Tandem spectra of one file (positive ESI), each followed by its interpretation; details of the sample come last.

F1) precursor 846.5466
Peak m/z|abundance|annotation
184.074|9999|C5H15NO4P+
794.532|1289|
810.525|935|C44H77NO10P+
812.547|1575|
828.542|1705|C44H79NO11P+
846.548|6186|C44H81NO12P+ precursor
Tentative composition C44H81NO12P+. This scan alone may not settle the call. RT 13.7 min.

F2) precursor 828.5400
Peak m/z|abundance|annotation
121.886|501|
184.074|7612|C5H15NO4P+
723.754|832|
794.534|678|
810.514|2951|
828.539|9999|C44H79NO11P+ precursor
Tentative composition C44H79NO11P+. RT 13.8 min.
Candidates for C44H78NO11P [M+H]+, with the chance of each: CCCCCC=CCC1C(=CC2OC2CCCC(=O)OC(COC(=O)CCCCCCCCCCCCCCC)COP(=O)([O-])OCC[N+](C)(C)C)C(=O)CC1O (30%); not listed (70%)

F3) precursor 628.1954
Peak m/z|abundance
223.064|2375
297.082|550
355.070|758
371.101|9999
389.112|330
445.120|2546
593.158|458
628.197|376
Likely siloxane background ion. This scan alone may not settle the call. RT 13.8 min.

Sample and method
Species: Mus musculus
Mass spectrometer: Q Exactive
Material: whole brain
Extract: chloroform lipid extract, 3x diluted
Genotype: wild type
Dataset: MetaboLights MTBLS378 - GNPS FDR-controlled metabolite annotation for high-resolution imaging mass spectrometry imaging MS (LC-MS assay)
